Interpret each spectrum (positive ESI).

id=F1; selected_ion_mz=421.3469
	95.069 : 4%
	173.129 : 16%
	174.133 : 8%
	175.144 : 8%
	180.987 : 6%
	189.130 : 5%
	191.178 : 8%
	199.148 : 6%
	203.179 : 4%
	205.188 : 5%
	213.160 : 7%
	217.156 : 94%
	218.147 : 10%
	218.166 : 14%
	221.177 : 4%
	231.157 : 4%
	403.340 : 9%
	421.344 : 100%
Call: Best ion formula, uncertain: C30H45O+. This scan alone may not settle the call. Eluted at 8.7 min.

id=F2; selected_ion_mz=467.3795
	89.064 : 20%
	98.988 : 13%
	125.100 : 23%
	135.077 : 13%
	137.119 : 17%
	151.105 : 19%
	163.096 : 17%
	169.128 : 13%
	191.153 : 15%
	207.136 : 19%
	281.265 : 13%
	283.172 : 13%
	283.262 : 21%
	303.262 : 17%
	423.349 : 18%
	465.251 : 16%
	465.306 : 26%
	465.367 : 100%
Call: Best ion formula, uncertain: C30H52NaO2+. Another ion of the same compound would help confirm this. Eluted at 8.7 min.

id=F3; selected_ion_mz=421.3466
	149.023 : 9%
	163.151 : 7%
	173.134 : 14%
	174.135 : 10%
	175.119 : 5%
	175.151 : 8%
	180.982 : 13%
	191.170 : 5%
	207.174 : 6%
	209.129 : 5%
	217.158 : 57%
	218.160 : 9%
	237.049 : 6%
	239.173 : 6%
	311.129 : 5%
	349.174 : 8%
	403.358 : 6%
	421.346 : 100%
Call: Composition C30H45O+; not identified further. This scan alone may not settle the call. Eluted at 8.7 min.

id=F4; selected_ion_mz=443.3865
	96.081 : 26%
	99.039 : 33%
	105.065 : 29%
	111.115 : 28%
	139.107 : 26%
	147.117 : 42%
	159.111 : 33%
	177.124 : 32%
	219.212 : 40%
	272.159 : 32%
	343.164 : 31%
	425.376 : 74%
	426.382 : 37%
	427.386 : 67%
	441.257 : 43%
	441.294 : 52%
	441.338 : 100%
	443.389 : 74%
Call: Best ion formula, uncertain: C30H51O2+. Much of the strong signal is not assigned to this ion. Eluted at 8.7 min.

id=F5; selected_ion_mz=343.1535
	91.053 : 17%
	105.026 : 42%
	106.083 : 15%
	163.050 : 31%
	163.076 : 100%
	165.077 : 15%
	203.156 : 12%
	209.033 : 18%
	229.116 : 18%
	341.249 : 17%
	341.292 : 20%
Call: Composition C20H23O5+; not identified further. This scan alone may not settle the call. Much of the strong signal is not assigned to this ion. Eluted at 8.7 min.

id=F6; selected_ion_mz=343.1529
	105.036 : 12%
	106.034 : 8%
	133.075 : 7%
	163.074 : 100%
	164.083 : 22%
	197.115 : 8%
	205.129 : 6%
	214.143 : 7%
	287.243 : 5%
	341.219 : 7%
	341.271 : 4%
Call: [M+H]+ of C20H22O5, probably Di(propylene glycol) dibenzoate, CC(COCC(C)OC(=O)c1ccccc1)OC(=O)c1ccccc1. This scan alone may not settle the call. Eluted at 8.8 min.
Assigned peaks: 163.074 = C10H11O2+ (piece *CC(C)OC(=O)c1ccccc1)
Structure candidates for C20H22O5 [M+H]+, most likely first: 0.76 Di(propylene glycol) dibenzoate, CC(COCC(C)OC(=O)c1ccccc1)OC(=O)c1ccccc1; 0.04 2-(2-benzoyloxypropoxy)propyl benzoate, CC(COC(=O)c1ccccc1)OCC(C)OC(=O)c1ccccc1; 0.03 3-(3-benzoyloxypropoxy)propyl benzoate, O=C(OCCCOCCCOC(=O)c1ccccc1)c1ccccc1; 0.17 something else

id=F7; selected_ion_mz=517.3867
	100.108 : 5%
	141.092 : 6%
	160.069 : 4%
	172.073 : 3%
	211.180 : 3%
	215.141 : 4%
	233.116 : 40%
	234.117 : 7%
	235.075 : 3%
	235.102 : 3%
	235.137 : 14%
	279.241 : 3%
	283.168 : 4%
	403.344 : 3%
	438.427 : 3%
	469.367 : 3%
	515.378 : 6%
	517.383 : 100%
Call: Likely formula C30H54O5 ([M+Na]+, ion C30H54NaO5+). This scan alone may not settle the call. Eluted at 8.8 min.
Assigned peaks: 141.092 = C8H13O2+; 215.141 = C13H20NaO+; 403.344 = C23H47O5+; 469.367 = C29H50NaO3+; 517.383 = C30H54NaO5+ precursor

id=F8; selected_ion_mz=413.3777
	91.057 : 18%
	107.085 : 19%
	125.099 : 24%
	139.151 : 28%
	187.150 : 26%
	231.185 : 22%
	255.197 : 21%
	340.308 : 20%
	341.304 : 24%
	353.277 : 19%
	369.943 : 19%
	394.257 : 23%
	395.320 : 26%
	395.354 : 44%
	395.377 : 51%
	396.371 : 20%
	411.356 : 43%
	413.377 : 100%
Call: Best ion formula, uncertain: C29H49O+. This scan alone may not settle the call. Much of the strong signal is not assigned to this ion. Eluted at 8.8 min.

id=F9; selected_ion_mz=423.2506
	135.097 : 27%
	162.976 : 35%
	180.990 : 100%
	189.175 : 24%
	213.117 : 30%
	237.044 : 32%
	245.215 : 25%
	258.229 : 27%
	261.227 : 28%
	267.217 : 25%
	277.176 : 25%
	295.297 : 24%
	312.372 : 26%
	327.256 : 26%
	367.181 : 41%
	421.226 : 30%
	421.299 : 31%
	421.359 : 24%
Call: Best ion formula, uncertain: C20H40O7P+. This scan alone may not settle the call. Much of the strong signal is not assigned to this ion. Eluted at 8.9 min.

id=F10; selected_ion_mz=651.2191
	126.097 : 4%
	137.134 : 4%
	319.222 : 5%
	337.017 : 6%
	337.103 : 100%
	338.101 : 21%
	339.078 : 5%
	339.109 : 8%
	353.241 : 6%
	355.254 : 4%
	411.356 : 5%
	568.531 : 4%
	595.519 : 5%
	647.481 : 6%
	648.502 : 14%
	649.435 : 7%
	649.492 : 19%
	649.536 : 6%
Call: Composition C36H36NaO10+; not identified further. This scan alone may not settle the call. Eluted at 8.9 min.
Assigned peaks: 137.134 = C10H17+

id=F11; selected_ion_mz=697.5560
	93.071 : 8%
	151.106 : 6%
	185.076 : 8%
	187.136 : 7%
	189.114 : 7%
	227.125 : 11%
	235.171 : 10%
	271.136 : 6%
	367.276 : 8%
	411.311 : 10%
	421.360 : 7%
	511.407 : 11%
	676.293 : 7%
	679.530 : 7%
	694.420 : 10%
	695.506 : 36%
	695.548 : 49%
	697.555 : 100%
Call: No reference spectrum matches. Formula: undetermined. Fragments with one fitting formula: 151.106 C5H15N2O3+, 93.071 C7H9+. Eluted at 8.9 min.

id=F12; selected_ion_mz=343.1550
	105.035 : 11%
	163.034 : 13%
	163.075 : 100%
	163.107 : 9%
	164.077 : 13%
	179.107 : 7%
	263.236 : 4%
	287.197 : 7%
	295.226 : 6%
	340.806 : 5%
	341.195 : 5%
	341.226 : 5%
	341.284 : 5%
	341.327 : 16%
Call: Likely Di(propylene glycol) dibenzoate, CC(COCC(C)OC(=O)c1ccccc1)OC(=O)c1ccccc1 or a close isomer (C20H22O5, [M+H]+). Likely class: Benzene and substituted derivatives. This scan alone may not settle the call. Eluted at 8.9 min.
Assigned peaks: 105.035 = C7H5O+; 163.075 = C10H11O2+; 179.107 = C11H15O2+
Structure candidates for C20H22O5 [M+H]+, most likely first: 0.31 Di(propylene glycol) dibenzoate, CC(COCC(C)OC(=O)c1ccccc1)OC(=O)c1ccccc1; 0.09 2-(2-benzoyloxypropoxy)propyl benzoate, CC(COC(=O)c1ccccc1)OCC(C)OC(=O)c1ccccc1; 0.04 3-(3-benzoyloxypropoxy)propyl benzoate, O=C(OCCCOCCCOC(=O)c1ccccc1)c1ccccc1; 0.03 2-(1-benzoyloxypropan-2-yloxy)propyl benzoate, CC(COC(=O)c1ccccc1)OC(C)COC(=O)c1ccccc1; 0.53 something else

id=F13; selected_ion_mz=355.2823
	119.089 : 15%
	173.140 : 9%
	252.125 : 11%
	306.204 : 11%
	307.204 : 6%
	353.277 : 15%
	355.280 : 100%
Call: Best ion formula, uncertain: C21H39O4+. This scan alone may not settle the call. Eluted at 9.1 min.

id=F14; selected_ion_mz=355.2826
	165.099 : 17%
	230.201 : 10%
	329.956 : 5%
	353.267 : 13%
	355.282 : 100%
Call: Best ion formula, uncertain: C21H39O4+. This scan alone may not settle the call. Eluted at 9.1 min.

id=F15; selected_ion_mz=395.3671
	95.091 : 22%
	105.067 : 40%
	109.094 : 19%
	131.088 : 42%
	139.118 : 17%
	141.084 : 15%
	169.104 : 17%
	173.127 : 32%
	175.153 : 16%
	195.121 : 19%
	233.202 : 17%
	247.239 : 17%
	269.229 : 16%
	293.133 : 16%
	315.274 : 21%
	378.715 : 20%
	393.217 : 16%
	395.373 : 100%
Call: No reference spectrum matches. Formula: undetermined. Eluted at 9.2 min.

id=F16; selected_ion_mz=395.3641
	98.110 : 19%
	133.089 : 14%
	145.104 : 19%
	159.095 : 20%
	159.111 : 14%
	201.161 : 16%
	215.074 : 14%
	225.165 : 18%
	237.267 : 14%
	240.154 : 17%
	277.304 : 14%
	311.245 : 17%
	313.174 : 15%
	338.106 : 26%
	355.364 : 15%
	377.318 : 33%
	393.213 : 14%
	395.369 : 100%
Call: Best ion formula, uncertain: C29H47+. This scan alone may not settle the call. Much of the strong signal is not assigned to this ion. Eluted at 9.2 min.

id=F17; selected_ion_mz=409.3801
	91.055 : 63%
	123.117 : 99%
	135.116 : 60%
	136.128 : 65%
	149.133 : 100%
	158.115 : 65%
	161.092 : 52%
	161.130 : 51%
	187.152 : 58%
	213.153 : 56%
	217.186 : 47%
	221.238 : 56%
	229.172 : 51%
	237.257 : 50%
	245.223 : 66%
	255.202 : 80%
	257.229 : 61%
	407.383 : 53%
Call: Best ion formula, uncertain: C30H49+. Another ion of the same compound would help confirm this. Eluted at 9.2 min.

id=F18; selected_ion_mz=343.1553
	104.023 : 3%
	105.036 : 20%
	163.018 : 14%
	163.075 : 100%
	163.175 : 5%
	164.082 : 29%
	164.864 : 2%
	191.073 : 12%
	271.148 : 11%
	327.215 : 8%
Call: [M+H]+ of C20H22O5, probably Di(propylene glycol) dibenzoate, CC(COCC(C)OC(=O)c1ccccc1)OC(=O)c1ccccc1. This scan alone may not settle the call. Eluted at 9.3 min.
Assigned peaks: 163.075 = C10H11O2+ (piece *CC(C)OC(=O)c1ccccc1)
Structure candidates for C20H22O5 [M+H]+, most likely first: 0.78 Di(propylene glycol) dibenzoate, CC(COCC(C)OC(=O)c1ccccc1)OC(=O)c1ccccc1; 0.22 something else

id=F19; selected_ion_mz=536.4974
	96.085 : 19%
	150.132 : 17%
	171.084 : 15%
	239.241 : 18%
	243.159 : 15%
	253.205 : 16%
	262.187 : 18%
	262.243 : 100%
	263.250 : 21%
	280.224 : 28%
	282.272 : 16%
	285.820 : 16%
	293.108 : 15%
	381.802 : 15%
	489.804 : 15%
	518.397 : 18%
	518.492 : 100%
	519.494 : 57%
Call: A weak lead: Cer 34:2;O2, C34H65NO3, [M+H]+. Much of the strong signal is not assigned to this ion. Eluted at 9.5 min.

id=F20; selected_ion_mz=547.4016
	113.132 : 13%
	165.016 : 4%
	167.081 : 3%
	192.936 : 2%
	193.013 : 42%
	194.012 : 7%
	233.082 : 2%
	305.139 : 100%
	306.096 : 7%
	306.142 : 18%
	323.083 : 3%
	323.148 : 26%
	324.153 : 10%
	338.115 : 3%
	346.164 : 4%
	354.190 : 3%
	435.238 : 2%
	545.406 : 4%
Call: Likely formula C33H54O6 ([M+H]+, ion C33H55O6+). This scan alone may not settle the call. Eluted at 9.8 min.
Assigned peaks: 113.132 = C8H17+; 193.013 = C9H5O5+; 305.139 = C17H21O5+; 323.148 = C17H23O6+
Structure candidates for C33H54O6 [M+H]+, most likely first: 0.25 Tris(2-ethylhexyl)trimellitate, CCCCC(CC)COC(=O)c1ccc(C(=O)OCC(CC)CCCC)c(C(=O)OCC(CC)CCCC)c1; 0.11 trioctyl benzene-1,2,4-tricarboxylate, CCCCCCCCOC(=O)c1ccc(C(=O)OCCCCCCCC)c(C(=O)OCCCCCCCC)c1; 0.11 tris(2-methylheptyl) benzene-1,2,4-tricarboxylate, CCCCCC(C)COC(=O)c1ccc(C(=O)OCC(C)CCCCC)c(C(=O)OCC(C)CCCCC)c1; 0.53 something else

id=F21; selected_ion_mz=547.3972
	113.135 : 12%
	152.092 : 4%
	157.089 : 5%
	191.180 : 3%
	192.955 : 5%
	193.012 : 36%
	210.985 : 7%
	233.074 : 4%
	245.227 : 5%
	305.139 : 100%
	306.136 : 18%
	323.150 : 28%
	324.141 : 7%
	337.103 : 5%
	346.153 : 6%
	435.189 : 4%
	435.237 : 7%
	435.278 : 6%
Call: Likely formula C33H54O6 ([M+H]+, ion C33H55O6+). This scan alone may not settle the call. Eluted at 9.8 min.
Assigned peaks: 193.012 = C9H5O5+; 245.227 = C18H29+; 305.139 = C17H21O5+; 323.150 = C17H23O6+; 435.278 = C25H39O6+
Structure candidates for C33H54O6 [M+H]+, most likely first: 0.25 Tris(2-ethylhexyl)trimellitate, CCCCC(CC)COC(=O)c1ccc(C(=O)OCC(CC)CCCC)c(C(=O)OCC(CC)CCCC)c1; 0.11 trioctyl benzene-1,2,4-tricarboxylate, CCCCCCCCOC(=O)c1ccc(C(=O)OCCCCCCCC)c(C(=O)OCCCCCCCC)c1; 0.11 tris(2-methylheptyl) benzene-1,2,4-tricarboxylate, CCCCCC(C)COC(=O)c1ccc(C(=O)OCC(C)CCCCC)c(C(=O)OCC(C)CCCCC)c1; 0.53 something else

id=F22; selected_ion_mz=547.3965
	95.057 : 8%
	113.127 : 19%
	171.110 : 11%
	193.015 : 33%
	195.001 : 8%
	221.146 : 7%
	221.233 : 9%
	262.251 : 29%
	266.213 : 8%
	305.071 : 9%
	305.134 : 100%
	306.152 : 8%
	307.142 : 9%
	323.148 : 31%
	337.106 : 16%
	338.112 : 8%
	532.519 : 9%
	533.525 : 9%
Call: Likely formula C33H54O6 ([M+H]+, ion C33H55O6+). Much of the strong signal is not assigned to this ion. Eluted at 9.8 min.

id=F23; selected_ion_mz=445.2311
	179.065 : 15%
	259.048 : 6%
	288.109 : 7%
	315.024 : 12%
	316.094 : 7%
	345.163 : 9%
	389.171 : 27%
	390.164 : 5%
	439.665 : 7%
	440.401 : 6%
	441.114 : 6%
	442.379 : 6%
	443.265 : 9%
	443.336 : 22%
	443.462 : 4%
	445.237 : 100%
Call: Best ion formula, uncertain: C20H39NaO7P+. This scan alone may not settle the call. Eluted at 9.9 min.

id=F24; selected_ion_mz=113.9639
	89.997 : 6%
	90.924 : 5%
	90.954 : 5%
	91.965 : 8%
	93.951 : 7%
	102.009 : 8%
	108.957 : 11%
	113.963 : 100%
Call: Likely inorganic or metal-containing ion. This scan alone may not settle the call. Eluted at 10.0 min.

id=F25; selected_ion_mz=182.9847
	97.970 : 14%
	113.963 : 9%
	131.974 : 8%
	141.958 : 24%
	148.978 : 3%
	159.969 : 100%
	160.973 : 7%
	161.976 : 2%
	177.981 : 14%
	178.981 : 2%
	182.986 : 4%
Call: Likely inorganic or metal-containing ion. Eluted at 10.0 min.

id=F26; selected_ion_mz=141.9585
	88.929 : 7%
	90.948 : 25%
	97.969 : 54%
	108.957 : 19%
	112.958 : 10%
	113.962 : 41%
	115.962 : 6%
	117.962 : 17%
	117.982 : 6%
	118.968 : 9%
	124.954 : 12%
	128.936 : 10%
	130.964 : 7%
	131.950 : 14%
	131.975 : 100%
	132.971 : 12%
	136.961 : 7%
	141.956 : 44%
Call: Likely inorganic or metal-containing ion. This scan alone may not settle the call. Eluted at 10.0 min.

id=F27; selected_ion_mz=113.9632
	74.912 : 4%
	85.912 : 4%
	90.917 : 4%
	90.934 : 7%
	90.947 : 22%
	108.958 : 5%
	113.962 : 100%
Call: Probably not a sample metabolite as such: iron adduct ion, FeC2H4NO+. This scan alone may not settle the call. Eluted at 10.0 min.

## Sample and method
Organism or sample type: Homo sapiens
Instrument: maXis
Preparation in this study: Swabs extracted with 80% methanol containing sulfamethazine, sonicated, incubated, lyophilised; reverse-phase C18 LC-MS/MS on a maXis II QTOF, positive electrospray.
This injection: extract: 80% methanol; clinical group: deceased; material: skin swab; treatment: decomposition of donor body outdoors; method: reverse phase C18, positive ESI, maXis II
Title: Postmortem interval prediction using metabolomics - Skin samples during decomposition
